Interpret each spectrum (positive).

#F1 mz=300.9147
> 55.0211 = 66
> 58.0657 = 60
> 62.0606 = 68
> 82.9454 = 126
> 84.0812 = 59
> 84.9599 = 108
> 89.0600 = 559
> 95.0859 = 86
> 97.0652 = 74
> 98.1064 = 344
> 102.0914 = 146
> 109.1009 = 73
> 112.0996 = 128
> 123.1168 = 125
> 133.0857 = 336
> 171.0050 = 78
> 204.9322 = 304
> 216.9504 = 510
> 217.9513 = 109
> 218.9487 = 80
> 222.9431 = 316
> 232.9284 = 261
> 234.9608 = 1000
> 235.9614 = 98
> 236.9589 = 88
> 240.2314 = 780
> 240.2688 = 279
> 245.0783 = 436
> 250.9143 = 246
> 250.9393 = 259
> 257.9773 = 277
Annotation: Reads as inorganic or metal-containing ion. Retention time: 1.0 min.

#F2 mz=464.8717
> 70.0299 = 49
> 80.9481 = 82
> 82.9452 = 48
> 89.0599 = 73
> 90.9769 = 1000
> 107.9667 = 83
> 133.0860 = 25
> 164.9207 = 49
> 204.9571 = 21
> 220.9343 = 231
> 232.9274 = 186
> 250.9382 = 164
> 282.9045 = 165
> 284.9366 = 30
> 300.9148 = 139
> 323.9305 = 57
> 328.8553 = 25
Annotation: Reads as inorganic or metal-containing ion. Retention time: 1.0 min.

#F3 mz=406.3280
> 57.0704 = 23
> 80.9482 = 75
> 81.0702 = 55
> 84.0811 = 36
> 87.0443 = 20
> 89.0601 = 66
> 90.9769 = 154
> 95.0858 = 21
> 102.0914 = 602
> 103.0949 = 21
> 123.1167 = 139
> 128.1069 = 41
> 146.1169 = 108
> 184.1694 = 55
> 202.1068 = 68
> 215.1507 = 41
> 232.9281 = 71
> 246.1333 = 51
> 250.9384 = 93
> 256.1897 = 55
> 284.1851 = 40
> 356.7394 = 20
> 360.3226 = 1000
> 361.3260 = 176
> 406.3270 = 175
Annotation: C23H45NNaO3+; most likely C23H45NO3 as [M+Na]+. No structure assigned. This ion alone may not settle the call. Retention time: 1.1 min.
Assigned peaks: 406.3270: C23H45NNaO3+ (precursor); 360.3226: C22H43NNaO+ loss of CH2O2; 256.1897: C14H26NO3+ loss of C9H19Na; 184.1694: C11H22NO+; 146.1169: C7H16NO2+; 128.1069: C7H14NO+; 102.0914: C5H12NO+; 81.0702: C6H9+

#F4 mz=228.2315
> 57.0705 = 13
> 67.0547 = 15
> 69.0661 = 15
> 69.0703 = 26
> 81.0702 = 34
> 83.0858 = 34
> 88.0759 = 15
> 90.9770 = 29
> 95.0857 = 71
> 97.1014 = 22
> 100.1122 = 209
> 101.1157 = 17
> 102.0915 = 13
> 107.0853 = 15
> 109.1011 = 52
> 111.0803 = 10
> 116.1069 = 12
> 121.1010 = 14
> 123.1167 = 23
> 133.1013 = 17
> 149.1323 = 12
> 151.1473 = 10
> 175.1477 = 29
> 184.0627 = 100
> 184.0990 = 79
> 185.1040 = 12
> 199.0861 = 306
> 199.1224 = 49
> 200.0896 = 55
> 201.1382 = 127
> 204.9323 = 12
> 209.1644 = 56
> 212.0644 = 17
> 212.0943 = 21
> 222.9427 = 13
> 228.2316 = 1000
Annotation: Tentative composition C14H30NO+. The call may need more than this one scan. Retention time: 1.1 min.

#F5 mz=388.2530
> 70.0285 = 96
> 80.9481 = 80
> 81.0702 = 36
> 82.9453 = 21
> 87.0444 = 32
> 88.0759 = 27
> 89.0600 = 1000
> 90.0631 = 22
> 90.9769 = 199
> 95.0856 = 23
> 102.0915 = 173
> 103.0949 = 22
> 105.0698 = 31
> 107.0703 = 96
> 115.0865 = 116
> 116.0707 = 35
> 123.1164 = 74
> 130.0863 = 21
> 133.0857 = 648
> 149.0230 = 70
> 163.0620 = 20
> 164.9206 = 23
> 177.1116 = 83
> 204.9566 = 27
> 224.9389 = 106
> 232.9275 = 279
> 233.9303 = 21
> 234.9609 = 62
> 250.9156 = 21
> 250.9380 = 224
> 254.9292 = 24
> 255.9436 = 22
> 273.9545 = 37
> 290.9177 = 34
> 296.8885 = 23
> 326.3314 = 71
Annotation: Likely Octaethylene glycol, OCCOCCOCCOCCOCCOCCOCCOCCO (C16H34O9, [M+NH4]+). Retention time: 1.1 min.
Assigned peaks: 177.1116: C8H17O4+ (piece *CCOCCOCCOCCO); 149.0230: C8H5O3+; 133.0857: C6H13O3+ (piece *CCOCCOCCO); 107.0703: C4H11O3+ (piece *OCCOCCO); 89.0600: C4H9O2+ (piece *CCOCCO)
Chance of each structure for C16H34O9 [M+NH4]+: Octaethylene glycol, OCCOCCOCCOCCOCCOCCOCCOCCO, p=0.85; none of these, p=0.15

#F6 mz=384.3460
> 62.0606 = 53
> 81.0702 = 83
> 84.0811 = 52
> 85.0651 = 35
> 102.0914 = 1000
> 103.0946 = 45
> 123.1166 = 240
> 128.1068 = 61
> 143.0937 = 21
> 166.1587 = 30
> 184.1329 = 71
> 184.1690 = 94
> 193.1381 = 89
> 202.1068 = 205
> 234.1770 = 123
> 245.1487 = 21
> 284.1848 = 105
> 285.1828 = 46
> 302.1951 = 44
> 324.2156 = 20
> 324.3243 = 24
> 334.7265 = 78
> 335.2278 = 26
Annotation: C23H46NO3+; most likely C23H45NO3 as [M+H]+. No structure assigned. Retention time: 1.1 min.
Assigned peaks: 184.1690: C11H22NO+; 184.1329: C10H18NO2+; 128.1068: C7H14NO+; 102.0914: C5H12NO+; 84.0811: C5H10N+; 81.0702: C6H9+; 62.0606: C2H8NO+
Chance of each structure for C23H45NO3 [M+H]+: CCCCCCCCCCCC(=O)OC1CC(C)(C)N(CCO)C(C)(C)C1 (in silico), p=0.08; CCCCCCCCCCCC(=O)OC1CC(C)(C)N(O)C(CC)(CC)C1, p=0.06; none of these, p=0.86

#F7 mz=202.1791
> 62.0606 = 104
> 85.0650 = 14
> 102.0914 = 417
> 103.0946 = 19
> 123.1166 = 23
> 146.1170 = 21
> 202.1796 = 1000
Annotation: Likely 4-Hydroxy-1-(2-hydroxyethyl)-2,2,6,6-tetramethylpiperidine, CC1(C)CC(O)CC(C)(C)N1CCO (C11H23NO2, [M+H]+). Retention time: 1.1 min.
Assigned peaks: 202.1796: C11H24NO2+ (precursor); 146.1170: C7H16NO2+ loss of C4H8; 102.0914: C5H12NO+ loss of C6H12O; 62.0606: C2H8NO+ loss of C9H16O
Chance of each structure for C11H23NO2 [M+H]+: 4-Hydroxy-1-(2-hydroxyethyl)-2,2,6,6-tetramethylpiperidine, CC1(C)CC(O)CC(C)(C)N1CCO, p=0.78; 1-(2-hydroxyethyl)-2,2,5,6-tetramethylpiperidin-4-ol, CC1C(O)CC(C)(C)N(CCO)C1C, p=0.04; 1-(2-hydroxyethyl)-2,2,5,5-tetramethylpiperidin-4-ol, CC1(C)CN(CCO)C(C)(C)CC1O, p=0.04; none of these, p=0.14

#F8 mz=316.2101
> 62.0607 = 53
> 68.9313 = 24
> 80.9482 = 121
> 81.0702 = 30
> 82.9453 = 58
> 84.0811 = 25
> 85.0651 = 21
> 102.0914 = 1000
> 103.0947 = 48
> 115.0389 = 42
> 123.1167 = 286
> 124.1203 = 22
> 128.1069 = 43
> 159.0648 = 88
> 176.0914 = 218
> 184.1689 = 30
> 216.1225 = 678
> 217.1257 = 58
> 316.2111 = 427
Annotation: [M+H]+ of C16H29NO5; best candidate, uncertain: COC(=O)CCC(=O)OCCN1C(C)(C)CC(O)CC1(C)C. Likely class: Fatty Acyls. Retention time: 1.2 min.
Assigned peaks: 316.2111: C16H30NO5+ (precursor); 216.1225: C10H18NO4+ loss of C6H12O; 176.0914: C7H14NO4+ loss of C9H16O; 159.0648: C7H11O4+ loss of C9H19NO; 128.1069: C7H14NO+ loss of C9H16O4; 115.0389: C5H7O3+; 102.0914: C5H12NO+; 62.0607: C2H8NO+
Chance of each structure for C16H29NO5 [M+H]+: COC(=O)CCC(=O)OCCN1C(C)(C)CC(O)CC1(C)C, p=0.61; C=C(CC(=O)OC)OOCCN1C(C)(C)CC(O)CC1(C)C, p=0.07; COC(=O)CCC(=O)OCCN1C(C)(C)CCC(O)C1(C)C, p=0.05; none of these, p=0.27

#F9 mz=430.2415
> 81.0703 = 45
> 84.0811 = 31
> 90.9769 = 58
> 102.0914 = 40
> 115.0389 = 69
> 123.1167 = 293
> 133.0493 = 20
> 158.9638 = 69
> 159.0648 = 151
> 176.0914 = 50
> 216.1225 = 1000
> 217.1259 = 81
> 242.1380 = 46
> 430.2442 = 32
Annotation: Likely COC(=O)CCC(=O)OCCN1C(C)(C)CC(OC(=O)CCC(=O)OC)CC1(C)C (C21H35NO8, [M+H]+). Likely class: Carboxylic acids and derivatives. Retention time: 1.3 min.
Assigned peaks: 430.2442: C21H36NO8+ (precursor); 242.1380: C12H20NO4+ loss of C9H16O4; 216.1225: C10H18NO4+; 176.0914: C7H14NO4+; 159.0648: C7H11O4+ (piece *CCOC(=O)CCC(=O)OC); 115.0389: C5H7O3+ (piece *C(=O)CCC(=O)OC); 102.0914: C5H12NO+; 81.0703: C6H9+
Chance of each structure for C21H35NO8 [M+H]+: COC(=O)CCC(=O)OCCN1C(C)(C)CC(OC(=O)CCC(=O)OC)CC1(C)C, p=0.78; none of these, p=0.22

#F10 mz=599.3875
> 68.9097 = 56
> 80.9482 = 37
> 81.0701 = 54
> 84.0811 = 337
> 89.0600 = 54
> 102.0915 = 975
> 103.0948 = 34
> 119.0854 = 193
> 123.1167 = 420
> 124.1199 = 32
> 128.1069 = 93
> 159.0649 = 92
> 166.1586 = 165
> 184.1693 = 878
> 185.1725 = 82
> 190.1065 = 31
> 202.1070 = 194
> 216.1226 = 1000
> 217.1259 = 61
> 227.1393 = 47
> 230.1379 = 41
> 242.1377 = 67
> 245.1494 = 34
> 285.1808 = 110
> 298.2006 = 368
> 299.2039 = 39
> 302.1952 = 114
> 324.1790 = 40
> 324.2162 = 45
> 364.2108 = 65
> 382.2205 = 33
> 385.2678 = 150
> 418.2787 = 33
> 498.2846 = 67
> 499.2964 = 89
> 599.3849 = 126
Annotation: Fragments with one fitting formula: 166.1586 C11H20N+, 128.1069 C7H14NO+, 119.0854 C9H11+, 102.0915 C5H12NO+, 89.0600 C4H9O2+, 84.0811 C5H10N+, 81.0701 C6H9+. Commonly read as 84.0811 (lysine or pipecolate immonium), though other structures fit. Ranked ion formulas (unconfirmed): C31H55N2O9+, score 0.38. Retention time: 1.3 min.

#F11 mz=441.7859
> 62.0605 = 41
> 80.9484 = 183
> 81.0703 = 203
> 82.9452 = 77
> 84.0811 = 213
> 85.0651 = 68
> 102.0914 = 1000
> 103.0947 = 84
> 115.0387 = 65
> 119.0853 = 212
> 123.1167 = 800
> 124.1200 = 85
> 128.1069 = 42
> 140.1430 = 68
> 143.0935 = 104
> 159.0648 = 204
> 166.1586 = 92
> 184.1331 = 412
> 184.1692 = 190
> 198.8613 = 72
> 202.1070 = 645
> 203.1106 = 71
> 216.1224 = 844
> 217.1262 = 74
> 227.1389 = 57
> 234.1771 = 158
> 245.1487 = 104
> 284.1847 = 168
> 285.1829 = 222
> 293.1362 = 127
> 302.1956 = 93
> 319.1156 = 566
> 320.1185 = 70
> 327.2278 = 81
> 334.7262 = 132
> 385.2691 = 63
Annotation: Fragments with one fitting formula: 166.1586 C11H20N+, 140.1430 C9H18N+, 119.0853 C9H11+, 115.0387 C5H7O3+, 102.0914 C5H12NO+, 85.0651 C5H9O+, 84.0811 C5H10N+, 81.0703 C6H9+. Commonly read as 84.0811 (lysine or pipecolate immonium), though other structures fit. Retention time: 1.3 min.

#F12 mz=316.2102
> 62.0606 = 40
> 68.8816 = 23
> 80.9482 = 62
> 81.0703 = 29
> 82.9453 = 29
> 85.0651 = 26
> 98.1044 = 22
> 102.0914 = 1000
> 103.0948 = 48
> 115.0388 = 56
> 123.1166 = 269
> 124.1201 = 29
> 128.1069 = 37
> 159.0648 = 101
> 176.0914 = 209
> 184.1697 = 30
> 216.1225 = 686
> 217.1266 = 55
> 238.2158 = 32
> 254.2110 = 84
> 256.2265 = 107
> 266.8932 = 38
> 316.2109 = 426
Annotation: [M+H]+ of C16H29NO5; best candidate, uncertain: COC(=O)CCC(=O)OCCN1C(C)(C)CC(O)CC1(C)C. Likely class: Fatty Acyls. Retention time: 1.4 min.
Assigned peaks: 316.2109: C16H30NO5+ (precursor); 254.2110: C15H28NO2+ loss of CH2O3; 216.1225: C10H18NO4+ loss of C6H12O; 176.0914: C7H14NO4+ loss of C9H16O; 159.0648: C7H11O4+ loss of C9H19NO; 115.0388: C5H7O3+; 102.0914: C5H12NO+
Chance of each structure for C16H29NO5 [M+H]+: COC(=O)CCC(=O)OCCN1C(C)(C)CC(O)CC1(C)C, p=0.61; C=C(CC(=O)OC)OOCCN1C(C)(C)CC(O)CC1(C)C, p=0.07; COC(=O)CCC(=O)OCCN1C(C)(C)CCC(O)C1(C)C, p=0.05; none of these, p=0.27

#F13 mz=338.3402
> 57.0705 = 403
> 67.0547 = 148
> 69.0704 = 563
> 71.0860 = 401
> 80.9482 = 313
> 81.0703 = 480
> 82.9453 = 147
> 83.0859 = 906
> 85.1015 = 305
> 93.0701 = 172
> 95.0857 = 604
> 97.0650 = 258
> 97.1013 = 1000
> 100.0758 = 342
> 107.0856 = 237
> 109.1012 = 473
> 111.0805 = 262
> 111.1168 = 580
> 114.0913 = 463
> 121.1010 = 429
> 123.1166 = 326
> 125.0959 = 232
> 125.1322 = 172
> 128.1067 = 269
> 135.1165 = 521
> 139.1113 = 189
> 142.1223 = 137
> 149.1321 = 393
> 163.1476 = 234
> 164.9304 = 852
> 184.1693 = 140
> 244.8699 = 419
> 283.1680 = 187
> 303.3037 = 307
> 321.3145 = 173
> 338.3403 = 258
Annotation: C22H44NO+; most likely C22H43NO as [M+H]+. No structure assigned. Likely class: Fatty Acyls. Retention time: 1.4 min.
Assigned peaks: 338.3403: C22H44NO+ (precursor); 321.3145: C22H41O+ loss of NH3; 303.3037: C22H39+ loss of H2O + NH3; 184.1693: C11H22NO+ loss of C11H22; 163.1476: C12H19+ loss of C10H25NO; 149.1321: C11H17+ loss of C11H27NO; 142.1223: C8H16NO+ loss of C14H28; 139.1113: C9H15O+ loss of C13H29N; 135.1165: C10H15+; 128.1067: C7H14NO+; 125.1322: C9H17+; 125.0959: C8H13O+; 114.0913: C6H12NO+; 111.1168: C8H15+; 111.0805: C7H11O+; 109.1012: C8H13+; 107.0856: C8H11+; 100.0758: C5H10NO+; 97.1013: C7H13+; 97.0650: C6H9O+; 95.0857: C7H11+; 93.0701: C7H9+; 85.1015: C6H13+; 83.0859: C6H11+; 81.0703: C6H9+; 71.0860: C5H11+; 69.0704: C5H9+; 67.0547: C5H7+; 57.0705: C4H9+

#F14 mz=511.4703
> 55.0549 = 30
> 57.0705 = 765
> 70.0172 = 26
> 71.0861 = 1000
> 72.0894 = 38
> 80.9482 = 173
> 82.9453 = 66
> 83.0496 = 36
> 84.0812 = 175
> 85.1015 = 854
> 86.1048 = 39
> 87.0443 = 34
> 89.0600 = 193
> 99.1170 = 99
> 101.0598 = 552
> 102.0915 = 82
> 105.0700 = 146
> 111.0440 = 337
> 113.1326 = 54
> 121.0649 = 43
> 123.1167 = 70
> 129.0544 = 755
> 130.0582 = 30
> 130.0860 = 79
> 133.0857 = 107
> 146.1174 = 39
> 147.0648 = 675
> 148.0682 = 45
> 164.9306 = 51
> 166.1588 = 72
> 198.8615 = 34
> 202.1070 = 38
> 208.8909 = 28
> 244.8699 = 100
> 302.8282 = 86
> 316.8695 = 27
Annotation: Fragments with one fitting formula: 166.1588 C11H20N+, 133.0857 C6H13O3+, 130.0860 C6H12NO2+, 129.0544 C6H9O3+, 113.1326 C8H17+, 111.0440 C6H7O2+, 105.0700 C8H9+, 102.0915 C5H12NO+, 101.0598 C5H9O2+, 99.1170 C7H15+, 89.0600 C4H9O2+, 85.1015 C6H13+, 84.0812 C5H10N+, 71.0861 C5H11+. Commonly read as 89.0600 (polyethylene glycol unit), 84.0812 (lysine or pipecolate immonium), though other structures fit. Retention time: 1.4 min.

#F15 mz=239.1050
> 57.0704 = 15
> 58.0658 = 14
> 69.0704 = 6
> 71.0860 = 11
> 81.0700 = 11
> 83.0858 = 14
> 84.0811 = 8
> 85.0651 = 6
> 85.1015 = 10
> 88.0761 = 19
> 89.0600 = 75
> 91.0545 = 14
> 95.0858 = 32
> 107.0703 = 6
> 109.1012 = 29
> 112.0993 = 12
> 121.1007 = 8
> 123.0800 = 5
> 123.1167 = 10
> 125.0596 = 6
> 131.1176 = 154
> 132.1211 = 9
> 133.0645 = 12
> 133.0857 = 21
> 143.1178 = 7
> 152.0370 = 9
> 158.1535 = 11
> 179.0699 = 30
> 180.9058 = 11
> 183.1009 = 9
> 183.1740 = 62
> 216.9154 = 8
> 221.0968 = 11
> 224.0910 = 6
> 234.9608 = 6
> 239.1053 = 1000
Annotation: [M+H]+ of C8H18N2O4S; best candidate, uncertain: 4-(2-Hydroxyethyl)-1-piperazineethanesulfonic acid, O=S(=O)(O)CCN1CCN(CCO)CC1. Likely class: Diazinanes. Retention time: 1.7 min.
Assigned peaks: 239.1053: C8H19N2O4S+ (precursor); 152.0370: C4H10NO3S+ loss of C4H9NO; 143.1178: C7H15N2O+ loss of CH4O3S; 133.0857: C6H13O3+ loss of C2H6N2OS; 131.1176: C6H15N2O+ loss of C2H4O3S; 109.1012: C8H13+ loss of H6N2O4S; 95.0858: C7H11+ loss of CH8N2O4S; 91.0545: C7H7+ loss of CH12N2O4S; 89.0600: C4H9O2+ loss of C4H10N2O2S; 88.0761: C4H10NO+ loss of C4H9NO3S; 85.1015: C6H13+ loss of C2H6N2O4S; 84.0811: C5H10N+ loss of C3H9NO4S; 83.0858: C6H11+ loss of C2H8N2O4S; 81.0700: C6H9+ loss of C2H10N2O4S; 71.0860: C5H11+ loss of C3H8N2O4S; 69.0704: C5H9+ loss of C3H10N2O4S; 58.0658: C3H8N+ loss of C5H11NO4S; 57.0704: C4H9+ loss of C4H10N2O4S
Chance of each structure for C8H18N2O4S [M+H]+: 4-(2-Hydroxyethyl)-1-piperazineethanesulfonic acid, O=S(=O)(O)CCN1CCN(CCO)CC1, p=0.68; none of these, p=0.32

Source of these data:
Instrument: Q Exactive Plus
Run type: pooled QC
Dataset: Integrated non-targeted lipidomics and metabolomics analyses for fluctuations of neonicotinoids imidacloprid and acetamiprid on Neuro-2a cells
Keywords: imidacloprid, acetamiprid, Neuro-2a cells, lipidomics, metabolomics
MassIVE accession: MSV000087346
